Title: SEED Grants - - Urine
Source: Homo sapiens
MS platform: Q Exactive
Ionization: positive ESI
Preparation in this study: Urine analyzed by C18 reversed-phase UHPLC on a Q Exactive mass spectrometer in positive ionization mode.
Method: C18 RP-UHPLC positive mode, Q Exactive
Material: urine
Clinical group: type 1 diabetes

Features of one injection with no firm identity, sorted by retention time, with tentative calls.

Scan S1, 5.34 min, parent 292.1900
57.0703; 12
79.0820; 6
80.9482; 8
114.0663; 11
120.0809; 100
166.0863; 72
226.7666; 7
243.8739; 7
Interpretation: [M+H]+ of C17H25NO3, probably Phe-C8:0, CCCCCCCC(=O)NC(Cc1ccccc1)C(=O)O. Estimated probability 0.71.
Assigned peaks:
  166.0863 C9H12NO2+
  120.0809 C8H10N+ phenylalanine immonium
  57.0703 C4H9+
Ranked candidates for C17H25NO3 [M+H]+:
  0.71 Phe-C8:0, CCCCCCCC(=O)NC(Cc1ccccc1)C(=O)O
  0.29 something else

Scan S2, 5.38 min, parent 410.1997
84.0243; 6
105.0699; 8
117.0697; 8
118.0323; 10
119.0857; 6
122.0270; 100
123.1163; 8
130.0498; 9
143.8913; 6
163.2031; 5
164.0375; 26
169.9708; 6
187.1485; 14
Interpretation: Ion C21H32NO5S+, likely [M+H]+ of C21H31NO5S; structure open. Estimated probability 0.74.
Assigned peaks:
  187.1485 C14H19+
  164.0375 C5H10NO3S+
  130.0498 C5H8NO3+
  123.1163 C9H15+
  122.0270 C3H8NO2S+
  119.0857 C9H11+
  118.0323 C4H8NOS+
  117.0697 C9H9+
  105.0699 C8H9+
Ranked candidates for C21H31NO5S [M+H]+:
  0.20 CCCCCC=CC=CC=CC=CC(CC(=O)O)SCC(NC(C)=O)C(=O)O (in silico)
  0.80 something else

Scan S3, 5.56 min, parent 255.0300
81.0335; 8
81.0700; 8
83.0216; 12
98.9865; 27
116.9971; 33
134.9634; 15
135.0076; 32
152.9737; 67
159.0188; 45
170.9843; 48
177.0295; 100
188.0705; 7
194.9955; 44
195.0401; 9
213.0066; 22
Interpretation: No formula scored well. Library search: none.

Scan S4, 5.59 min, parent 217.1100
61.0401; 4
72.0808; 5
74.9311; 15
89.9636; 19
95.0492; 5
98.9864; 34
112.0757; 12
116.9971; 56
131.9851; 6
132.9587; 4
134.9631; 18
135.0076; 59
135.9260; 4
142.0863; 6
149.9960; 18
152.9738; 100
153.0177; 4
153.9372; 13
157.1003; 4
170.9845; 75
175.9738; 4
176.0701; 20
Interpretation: Fragments with one fitting formula: 112.0757 C6H10NO+, 72.0808 C4H10N+. No formula scored well. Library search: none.

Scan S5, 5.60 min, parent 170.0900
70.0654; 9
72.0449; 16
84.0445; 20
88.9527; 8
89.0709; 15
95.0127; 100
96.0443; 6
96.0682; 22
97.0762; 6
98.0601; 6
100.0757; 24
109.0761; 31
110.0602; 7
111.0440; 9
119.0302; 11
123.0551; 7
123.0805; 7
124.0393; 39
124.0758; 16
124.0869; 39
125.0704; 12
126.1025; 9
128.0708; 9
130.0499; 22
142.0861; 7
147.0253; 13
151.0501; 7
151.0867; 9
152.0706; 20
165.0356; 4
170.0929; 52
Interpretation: Fragments with one fitting formula: 100.0757 C5H10NO+, 89.0709 C3H9N2O+, 72.0449 C3H6NO+, 70.0654 C4H8N+. No formula scored well. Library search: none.

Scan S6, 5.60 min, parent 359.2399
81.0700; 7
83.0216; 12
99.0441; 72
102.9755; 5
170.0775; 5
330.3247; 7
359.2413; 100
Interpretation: Ion C17H36NaO6+, likely [M+Na]+ of C17H36O6; structure open. This ion alone may not settle the call. Estimated probability 0.78.
Assigned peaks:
  359.2413 C17H36NaO6+ precursor
  99.0441 C5H7O2+
  81.0700 C6H9+

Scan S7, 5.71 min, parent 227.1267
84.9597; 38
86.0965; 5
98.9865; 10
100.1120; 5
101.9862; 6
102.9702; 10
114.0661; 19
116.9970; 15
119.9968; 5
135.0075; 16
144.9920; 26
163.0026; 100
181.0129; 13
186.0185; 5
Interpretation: Fragments with one fitting formula: 114.0661 C4H8N3O+, 86.0965 C5H12N+. No formula scored well. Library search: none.

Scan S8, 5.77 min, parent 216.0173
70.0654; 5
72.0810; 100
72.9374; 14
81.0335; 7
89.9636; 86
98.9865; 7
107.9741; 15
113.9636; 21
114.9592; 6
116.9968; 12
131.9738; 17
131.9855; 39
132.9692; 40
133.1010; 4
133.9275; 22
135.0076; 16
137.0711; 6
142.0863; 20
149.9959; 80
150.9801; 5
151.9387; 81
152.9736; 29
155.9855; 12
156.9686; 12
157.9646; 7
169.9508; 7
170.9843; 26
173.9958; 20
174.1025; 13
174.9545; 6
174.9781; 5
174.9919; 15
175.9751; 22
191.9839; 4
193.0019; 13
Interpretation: Likely inorganic or metal-containing ion. Estimated probability 0.80.

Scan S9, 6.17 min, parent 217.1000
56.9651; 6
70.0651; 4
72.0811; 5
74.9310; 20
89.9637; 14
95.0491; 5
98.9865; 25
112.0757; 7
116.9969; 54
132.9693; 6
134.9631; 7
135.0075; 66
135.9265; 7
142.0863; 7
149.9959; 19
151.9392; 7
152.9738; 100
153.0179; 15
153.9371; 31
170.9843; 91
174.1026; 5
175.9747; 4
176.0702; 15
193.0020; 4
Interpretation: Fragments with one fitting formula: 142.0863 C7H12NO2+, 112.0757 C6H10NO+, 72.0811 C4H10N+. No formula scored well. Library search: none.

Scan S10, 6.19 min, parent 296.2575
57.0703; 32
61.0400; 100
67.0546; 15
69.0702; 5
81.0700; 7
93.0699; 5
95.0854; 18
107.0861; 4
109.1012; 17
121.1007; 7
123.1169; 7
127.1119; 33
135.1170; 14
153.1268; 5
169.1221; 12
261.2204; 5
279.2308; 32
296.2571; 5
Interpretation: Ion formula probably C18H34NO2+. The call may need more than this one scan. Estimated probability 0.60.
Assigned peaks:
  296.2571 C18H34NO2+ precursor
  279.2308 C18H31O2+ (loss of NH3)
  261.2204 C18H29O+ (loss of H2O + NH3)
  169.1221 C10H17O2+
  153.1268 C10H17O+
  135.1170 C10H15+
  127.1119 C8H15O+
  123.1169 C9H15+
  121.1007 C9H13+
  109.1012 C8H13+
  107.0861 C8H11+
  95.0854 C7H11+
  93.0699 C7H9+
  81.0700 C6H9+
  69.0702 C5H9+
  67.0546 C5H7+
  57.0703 C4H9+

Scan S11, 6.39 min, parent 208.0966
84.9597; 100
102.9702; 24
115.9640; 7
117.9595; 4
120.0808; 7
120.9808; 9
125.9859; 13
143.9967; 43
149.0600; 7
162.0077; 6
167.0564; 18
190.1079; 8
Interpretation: Likely calcium adduct ion: CaC5H18N3O3+. Estimated probability 0.60.

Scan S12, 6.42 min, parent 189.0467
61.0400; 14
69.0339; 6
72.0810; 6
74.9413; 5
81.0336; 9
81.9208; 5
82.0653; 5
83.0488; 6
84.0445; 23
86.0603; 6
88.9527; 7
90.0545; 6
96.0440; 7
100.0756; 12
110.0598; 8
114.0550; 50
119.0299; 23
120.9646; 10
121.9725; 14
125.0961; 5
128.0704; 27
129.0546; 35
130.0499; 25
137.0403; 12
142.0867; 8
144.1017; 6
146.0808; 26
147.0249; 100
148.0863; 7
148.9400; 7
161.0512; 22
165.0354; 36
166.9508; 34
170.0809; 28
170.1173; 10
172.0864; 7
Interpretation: Neutral losses: CO to 161.0512. Fragments with one fitting formula: 130.0499 C5H8NO3+, 129.0546 C6H9O3+, 114.0550 C5H8NO2+, 90.0545 C3H8NO2+. No formula scored well. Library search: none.

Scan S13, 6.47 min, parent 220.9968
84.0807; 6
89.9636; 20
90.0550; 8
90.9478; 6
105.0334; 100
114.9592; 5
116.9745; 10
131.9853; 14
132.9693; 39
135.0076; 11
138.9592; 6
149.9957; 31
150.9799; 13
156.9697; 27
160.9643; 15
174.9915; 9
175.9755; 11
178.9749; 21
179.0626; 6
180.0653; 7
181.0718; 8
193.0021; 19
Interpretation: Neutral losses: CO to 193.0021, CH3NO to 175.9755. No formula scored well. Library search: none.

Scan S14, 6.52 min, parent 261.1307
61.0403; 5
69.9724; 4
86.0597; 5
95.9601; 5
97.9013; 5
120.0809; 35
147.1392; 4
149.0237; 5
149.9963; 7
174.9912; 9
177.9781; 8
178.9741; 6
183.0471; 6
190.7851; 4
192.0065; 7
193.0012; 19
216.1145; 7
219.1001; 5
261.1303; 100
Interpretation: Fragments with one fitting formula: 120.0809 C8H10N+, 86.0597 C4H8NO+. Often a marker: 120.0809 (phenylalanine immonium); isomers are possible. No formula scored well. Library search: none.

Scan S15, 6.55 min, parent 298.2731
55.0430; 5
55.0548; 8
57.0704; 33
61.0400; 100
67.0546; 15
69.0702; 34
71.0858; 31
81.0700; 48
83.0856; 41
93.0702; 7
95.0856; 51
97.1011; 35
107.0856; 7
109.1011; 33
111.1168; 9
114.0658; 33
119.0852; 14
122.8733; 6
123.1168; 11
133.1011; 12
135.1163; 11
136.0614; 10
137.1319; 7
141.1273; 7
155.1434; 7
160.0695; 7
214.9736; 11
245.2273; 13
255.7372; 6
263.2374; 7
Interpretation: The ion is C18H36NO2+. Estimated probability 1.00.
Assigned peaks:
  263.2374 C18H31O+ (loss of H2O + NH3)
  245.2273 C18H29+ (loss of 2 H2O + NH3)
  155.1434 C10H19O+
  141.1273 C9H17O+
  137.1319 C10H17+
  135.1163 C10H15+
  133.1011 C10H13+
  123.1168 C9H15+
  119.0852 C9H11+
  111.1168 C8H15+
  109.1011 C8H13+
  107.0856 C8H11+
  97.1011 C7H13+
  95.0856 C7H11+
  93.0702 C7H9+
  83.0856 C6H11+
  81.0700 C6H9+
  71.0858 C5H11+
  69.0702 C5H9+
  67.0546 C5H7+
  57.0704 C4H9+
  55.0548 C4H7+
